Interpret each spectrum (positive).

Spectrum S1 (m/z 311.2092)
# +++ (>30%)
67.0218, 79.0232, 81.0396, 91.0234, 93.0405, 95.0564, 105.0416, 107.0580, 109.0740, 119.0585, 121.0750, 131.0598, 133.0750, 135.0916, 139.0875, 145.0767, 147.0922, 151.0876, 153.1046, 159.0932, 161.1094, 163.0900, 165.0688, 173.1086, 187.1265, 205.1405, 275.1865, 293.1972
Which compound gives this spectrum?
Mass differences fit H2O to 293.1972, 2 H2O to 275.1865. Low-mass fragments fit 135.0916 C8H11N2+, 131.0598 C8H7N2+. Formula: undetermined. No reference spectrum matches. Retention time: 242 s.

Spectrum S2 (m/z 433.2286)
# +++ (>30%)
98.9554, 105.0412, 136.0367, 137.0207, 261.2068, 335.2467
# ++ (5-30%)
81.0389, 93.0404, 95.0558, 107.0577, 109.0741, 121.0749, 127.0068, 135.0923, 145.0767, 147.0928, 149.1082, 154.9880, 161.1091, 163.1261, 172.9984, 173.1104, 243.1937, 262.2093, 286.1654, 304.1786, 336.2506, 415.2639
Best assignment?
Formula: undetermined. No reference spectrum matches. Retention time: 260 s.

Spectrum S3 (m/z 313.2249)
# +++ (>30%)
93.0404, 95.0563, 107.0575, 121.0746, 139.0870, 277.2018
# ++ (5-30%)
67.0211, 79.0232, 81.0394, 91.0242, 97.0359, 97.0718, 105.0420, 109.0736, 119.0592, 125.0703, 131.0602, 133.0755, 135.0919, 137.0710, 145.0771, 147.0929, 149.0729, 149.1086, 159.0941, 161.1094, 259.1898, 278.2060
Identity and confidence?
Mass differences fit 2 H2O to 277.2018. Low-mass fragments fit 139.0870 C7H11N2O+, 137.0710 C7H9N2O+, 135.0919 C8H11N2+, 133.0755 C8H9N2+. Formula: undetermined. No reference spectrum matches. Retention time: 227 s.

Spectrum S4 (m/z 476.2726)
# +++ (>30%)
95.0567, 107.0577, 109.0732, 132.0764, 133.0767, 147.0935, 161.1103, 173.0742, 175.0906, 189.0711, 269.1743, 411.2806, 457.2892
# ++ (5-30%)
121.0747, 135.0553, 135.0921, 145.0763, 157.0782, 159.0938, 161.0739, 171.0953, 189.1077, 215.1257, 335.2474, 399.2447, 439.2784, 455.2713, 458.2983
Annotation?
Low-mass fragments fit 145.0763 C9H9N2+, 135.0921 C8H11N2+. Formula: undetermined. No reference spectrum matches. Retention time: 251 s.

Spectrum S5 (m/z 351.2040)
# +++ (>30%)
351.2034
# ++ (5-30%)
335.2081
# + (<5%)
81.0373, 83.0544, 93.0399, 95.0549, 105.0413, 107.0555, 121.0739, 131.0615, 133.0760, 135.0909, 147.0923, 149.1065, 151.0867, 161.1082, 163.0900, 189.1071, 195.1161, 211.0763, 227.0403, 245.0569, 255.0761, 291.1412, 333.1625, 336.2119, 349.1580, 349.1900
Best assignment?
Low-mass fragments fit 135.0909 C8H11N2+, 133.0760 C8H9N2+. Formula: undetermined. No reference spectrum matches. Retention time: 258 s.

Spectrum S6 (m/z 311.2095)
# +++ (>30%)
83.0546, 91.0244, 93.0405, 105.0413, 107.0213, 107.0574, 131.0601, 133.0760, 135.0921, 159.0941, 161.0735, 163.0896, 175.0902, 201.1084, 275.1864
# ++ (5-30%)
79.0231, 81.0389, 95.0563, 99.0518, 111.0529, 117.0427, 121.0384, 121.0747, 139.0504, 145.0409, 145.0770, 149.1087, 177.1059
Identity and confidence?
Low-mass fragments fit 139.0504 C6H7N2O2+, 135.0921 C8H11N2+, 133.0760 C8H9N2+, 131.0601 C8H7N2+. Formula: undetermined. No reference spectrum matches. Retention time: 263 s.

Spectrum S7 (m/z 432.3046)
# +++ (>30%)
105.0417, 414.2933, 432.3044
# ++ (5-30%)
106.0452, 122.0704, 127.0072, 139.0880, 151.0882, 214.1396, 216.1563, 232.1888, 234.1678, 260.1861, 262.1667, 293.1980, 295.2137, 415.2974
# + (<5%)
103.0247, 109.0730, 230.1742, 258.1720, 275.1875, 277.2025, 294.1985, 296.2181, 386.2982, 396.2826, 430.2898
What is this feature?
Mass differences fit H2O to 414.2933. Low-mass fragments fit 122.0704 C6H8N3+. Formula: undetermined. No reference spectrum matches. Retention time: 237 s.

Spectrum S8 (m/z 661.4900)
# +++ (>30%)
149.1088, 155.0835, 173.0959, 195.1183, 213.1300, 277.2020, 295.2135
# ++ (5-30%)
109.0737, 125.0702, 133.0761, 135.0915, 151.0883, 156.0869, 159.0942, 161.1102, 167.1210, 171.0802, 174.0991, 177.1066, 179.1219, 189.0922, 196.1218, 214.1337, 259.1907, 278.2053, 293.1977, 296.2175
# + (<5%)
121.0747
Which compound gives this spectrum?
Low-mass fragments fit 135.0915 C8H11N2+, 133.0761 C8H9N2+. Formula: undetermined. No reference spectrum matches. Retention time: 230 s.

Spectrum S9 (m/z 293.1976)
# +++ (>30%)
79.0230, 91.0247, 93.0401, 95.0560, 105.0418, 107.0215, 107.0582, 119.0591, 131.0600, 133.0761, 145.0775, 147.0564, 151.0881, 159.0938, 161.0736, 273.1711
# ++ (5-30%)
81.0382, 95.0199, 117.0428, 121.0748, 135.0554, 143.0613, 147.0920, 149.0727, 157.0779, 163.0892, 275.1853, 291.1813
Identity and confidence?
Mass differences fit H2O to 275.1853. Low-mass fragments fit 147.0920 C9H11N2+, 133.0761 C8H9N2+, 131.0600 C8H7N2+. Formula: undetermined. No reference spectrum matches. Retention time: 226 s.

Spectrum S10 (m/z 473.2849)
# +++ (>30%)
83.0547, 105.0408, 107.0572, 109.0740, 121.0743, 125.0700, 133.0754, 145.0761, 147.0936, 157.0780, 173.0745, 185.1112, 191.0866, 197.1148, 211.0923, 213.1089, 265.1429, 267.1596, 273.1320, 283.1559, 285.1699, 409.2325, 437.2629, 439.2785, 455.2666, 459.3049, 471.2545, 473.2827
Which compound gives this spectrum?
Mass differences fit 2 H2O to 437.2629. Low-mass fragments fit 145.0761 C9H9N2+, 133.0754 C8H9N2+. Formula: undetermined. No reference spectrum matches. Retention time: 238 s.

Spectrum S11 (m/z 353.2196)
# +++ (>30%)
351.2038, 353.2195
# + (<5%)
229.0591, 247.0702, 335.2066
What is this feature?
Tentative composition C20H30N2NaO2+. This scan alone may not settle the call. Retention time: 243 s.

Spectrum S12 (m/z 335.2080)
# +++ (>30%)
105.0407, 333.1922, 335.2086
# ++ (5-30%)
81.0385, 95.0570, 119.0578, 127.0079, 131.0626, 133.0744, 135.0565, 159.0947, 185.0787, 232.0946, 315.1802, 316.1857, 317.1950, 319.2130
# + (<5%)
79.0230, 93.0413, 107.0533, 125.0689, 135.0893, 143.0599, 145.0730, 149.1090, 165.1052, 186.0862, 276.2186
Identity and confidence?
Tentative formulas, best first: C17H27N4O3+ 0.32. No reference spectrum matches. Retention time: 250 s.

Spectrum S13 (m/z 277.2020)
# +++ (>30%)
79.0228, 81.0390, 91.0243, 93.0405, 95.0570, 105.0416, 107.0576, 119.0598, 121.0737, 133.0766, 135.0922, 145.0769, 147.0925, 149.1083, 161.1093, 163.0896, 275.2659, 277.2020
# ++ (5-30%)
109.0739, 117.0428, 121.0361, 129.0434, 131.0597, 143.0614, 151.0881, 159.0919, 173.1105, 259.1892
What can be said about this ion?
Low-mass fragments fit 159.0919 C10H11N2+, 131.0597 C8H7N2+, 119.0598 C7H7N2+. Formula: undetermined. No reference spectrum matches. Retention time: 254 s.

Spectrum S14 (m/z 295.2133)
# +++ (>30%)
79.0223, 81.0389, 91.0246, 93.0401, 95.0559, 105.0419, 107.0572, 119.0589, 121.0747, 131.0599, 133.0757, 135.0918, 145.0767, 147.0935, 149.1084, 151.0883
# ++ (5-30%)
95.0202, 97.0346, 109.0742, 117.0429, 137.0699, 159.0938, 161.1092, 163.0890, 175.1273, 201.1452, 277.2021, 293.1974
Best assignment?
Mass differences fit H2O to 277.2021. Low-mass fragments fit 135.0918 C8H11N2+, 133.0757 C8H9N2+, 131.0599 C8H7N2+. Formula: undetermined. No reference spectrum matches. Retention time: 241 s.

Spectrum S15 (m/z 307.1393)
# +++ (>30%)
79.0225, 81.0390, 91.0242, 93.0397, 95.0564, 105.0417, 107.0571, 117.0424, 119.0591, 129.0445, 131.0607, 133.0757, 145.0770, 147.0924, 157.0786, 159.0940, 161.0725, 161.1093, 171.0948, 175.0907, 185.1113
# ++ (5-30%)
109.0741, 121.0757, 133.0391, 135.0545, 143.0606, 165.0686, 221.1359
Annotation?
Low-mass fragments fit 143.0606 C9H7N2+, 133.0757 C8H9N2+, 131.0607 C8H7N2+, 129.0445 C8H5N2+, 121.0757 C7H9N2+. Formula: undetermined. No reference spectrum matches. Retention time: 227 s.

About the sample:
Study organism: Several mushrooms species
Instrument: impact HD
Run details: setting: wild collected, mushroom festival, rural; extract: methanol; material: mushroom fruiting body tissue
Dataset: Mount Pisgah Mushrooms 2019 Samples
Tags: Mushrooms, Mount Pisgah
MassIVE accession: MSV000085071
